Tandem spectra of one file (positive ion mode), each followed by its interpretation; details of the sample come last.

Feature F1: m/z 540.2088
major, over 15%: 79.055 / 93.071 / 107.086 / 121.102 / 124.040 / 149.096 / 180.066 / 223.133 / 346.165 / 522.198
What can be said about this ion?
Ion formula probably C25H34NO12+. Collision energy 27.5.
Annotated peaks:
  79.055 C6H7+
  93.071 C7H9+
  107.086 C8H11+
  121.102 C9H13+
  149.096 C10H13O+
  180.066 C9H10NO3+
  223.133 C13H19O3+
  346.165 C19H24NO5+ (C6H10O7 lost)
  522.198 C25H32NO11+ (H2O lost)

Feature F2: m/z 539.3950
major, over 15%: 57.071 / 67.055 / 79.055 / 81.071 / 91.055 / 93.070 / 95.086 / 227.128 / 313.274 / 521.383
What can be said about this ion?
Ion formula probably C31H55O7+. Collision energy 27.5.
Annotated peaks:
  57.071 C4H9+
  67.055 C5H7+
  79.055 C6H7+
  81.071 C6H9+
  91.055 C7H7+
  93.070 C7H9+
  95.086 C7H11+
  227.128 C12H19O4+
  313.274 C19H37O3+

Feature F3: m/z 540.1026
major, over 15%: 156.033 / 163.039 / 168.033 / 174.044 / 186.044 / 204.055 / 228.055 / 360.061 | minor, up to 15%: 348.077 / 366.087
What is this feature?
Tentative formulas, best first: C19H28NO13P2+, score 0.27. Collision energy 27.5.

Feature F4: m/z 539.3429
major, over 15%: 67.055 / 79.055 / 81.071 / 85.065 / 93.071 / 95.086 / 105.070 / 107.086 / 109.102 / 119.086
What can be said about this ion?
By mass alone: 119.086 C9H11+, 109.102 C8H13+, 107.086 C8H11+, 105.070 C8H9+, 95.086 C7H11+, 93.071 C7H9+. Collision energy 27.5.

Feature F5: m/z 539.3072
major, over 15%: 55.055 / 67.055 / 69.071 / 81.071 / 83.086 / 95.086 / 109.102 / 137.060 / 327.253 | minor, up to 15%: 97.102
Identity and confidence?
By mass alone: 137.060 C8H9O2+, 109.102 C8H13+, 97.102 C7H13+, 95.086 C7H11+. Collision energy 27.5.

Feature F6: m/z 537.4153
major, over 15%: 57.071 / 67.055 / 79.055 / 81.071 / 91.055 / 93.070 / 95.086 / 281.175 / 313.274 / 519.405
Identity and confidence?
Ion formula probably C32H57O6+. Collision energy 27.5.
Annotated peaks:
  57.071 C4H9+
  67.055 C5H7+
  79.055 C6H7+
  81.071 C6H9+
  91.055 C7H7+
  93.070 C7H9+
  95.086 C7H11+
  281.175 C16H25O4+
  313.274 C19H37O3+
  519.405 C32H55O5+ (H2O lost)

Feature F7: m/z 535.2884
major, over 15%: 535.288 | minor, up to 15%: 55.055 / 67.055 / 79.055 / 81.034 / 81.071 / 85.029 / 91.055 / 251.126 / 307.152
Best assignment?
By mass alone: 91.055 C7H7+. Often a marker: 91.055 (benzyl or tropylium); isomers are possible. Collision energy 27.5.

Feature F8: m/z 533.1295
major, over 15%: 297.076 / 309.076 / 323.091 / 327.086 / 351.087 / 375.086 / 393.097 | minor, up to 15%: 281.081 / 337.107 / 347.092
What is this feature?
[M+H]+ of C25H24O13; a weak lead is COc1ccc(-c2cc(=O)c3c(O)c(C4OC(COC(=O)CC(=O)O)C(O)C(O)C4O)c(O)cc3o2)cc1 or something close to it. Class: Flavonoids. Collision energy 27.5.
Ranked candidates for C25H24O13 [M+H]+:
  COc1ccc(-c2cc(=O)c3c(O)c(C4OC(COC(=O)CC(=O)O)C(O)C(O)C4O)c(O)cc3o2)cc1 0.35
  none of these 0.65
Annotated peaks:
  281.081 C17H13O4+
  297.076 C17H13O5+
  309.076 C18H13O5+
  323.091 C19H15O5+
  327.086 C18H15O6+
  337.107 C20H17O5+ (C5H8O8 lost)
  347.092 C21H15O5+ (C4H10O8 lost)
  351.087 C20H15O6+ (C5H10O7 lost)
  375.086 C22H15O6+ (C3H10O7 lost)
  393.097 C22H17O7+ (C3H8O6 lost)

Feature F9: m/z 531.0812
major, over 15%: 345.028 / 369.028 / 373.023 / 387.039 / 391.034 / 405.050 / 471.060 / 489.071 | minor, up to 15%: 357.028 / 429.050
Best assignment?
Precursor loses C2H2O to 489.071, C2H4O2 to 471.060, C6H10O5 to 369.028. Collision energy 27.5.

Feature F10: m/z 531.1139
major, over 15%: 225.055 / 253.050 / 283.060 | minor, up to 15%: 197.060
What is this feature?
[M+H]+ of C25H22O13; a weak lead is O=C(O)CC(=O)OCC1OC(Oc2ccc3c(=O)c(-c4ccc5c(c4)OCO5)coc3c2)C(O)C(O)C1O or something close to it. Class: Isoflavonoids. Collision energy 27.5.
Ranked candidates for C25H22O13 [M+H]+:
  O=C(O)CC(=O)OCC1OC(Oc2ccc3c(=O)c(-c4ccc5c(c4)OCO5)coc3c2)C(O)C(O)C1O 0.70
  none of these 0.30
Annotated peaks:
  197.060 C13H9O2+
  225.055 C14H9O3+
  253.050 C15H9O4+
  283.060 C16H11O5+

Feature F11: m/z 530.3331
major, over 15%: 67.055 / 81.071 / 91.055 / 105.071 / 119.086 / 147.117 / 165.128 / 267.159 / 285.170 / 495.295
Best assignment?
Precursor loses H2O + NH3 to 495.295. By mass alone: 165.128 C11H17O+, 147.117 C11H15+, 119.086 C9H11+, 105.071 C8H9+. Collision energy 27.5.

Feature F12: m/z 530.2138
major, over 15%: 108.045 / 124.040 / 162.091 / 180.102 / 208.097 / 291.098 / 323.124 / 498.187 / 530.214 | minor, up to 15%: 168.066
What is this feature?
Precursor loses CH4O to 498.187. Tentative formulas, best first: C26H32N3O9+, score 0.71. If right, neutral C26H31N3O9, [M+H]+. If C26H32N3O9+: assigned ions: 498.187 C25H28N3O8+, 323.124 C15H19N2O6+, 291.098 C14H15N2O5+, 208.097 C11H14NO3+, 180.102 C10H14NO2+, 168.066 C8H10NO3+, 162.091 C10H12NO+, 124.040 C6H6NO2+, 108.045 C6H6NO+. Collision energy 27.5.

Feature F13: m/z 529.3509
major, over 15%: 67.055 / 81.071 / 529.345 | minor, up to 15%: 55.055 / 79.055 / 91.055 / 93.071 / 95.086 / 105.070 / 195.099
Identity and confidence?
By mass alone: 105.070 C8H9+. Collision energy 27.5.

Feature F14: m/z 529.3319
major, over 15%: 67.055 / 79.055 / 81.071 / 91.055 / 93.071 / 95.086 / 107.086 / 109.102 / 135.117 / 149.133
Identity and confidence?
By mass alone: 149.133 C11H17+, 135.117 C10H15+, 109.102 C8H13+, 107.086 C8H11+, 95.086 C7H11+, 93.071 C7H9+, 91.055 C7H7+. Often a marker: 91.055 (benzyl or tropylium); isomers are possible. Collision energy 27.5.

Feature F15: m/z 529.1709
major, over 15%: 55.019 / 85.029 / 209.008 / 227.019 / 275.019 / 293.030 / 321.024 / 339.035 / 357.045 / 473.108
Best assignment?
Precursor loses C4H8 to 473.108. Collision energy 27.5.

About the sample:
Source given for the study: Rhynchosia volubilis
Acquired on: Q Exactive
Title: Reference metabolome of Rhynchosia volubilis, several tissues, redundant spectra removed
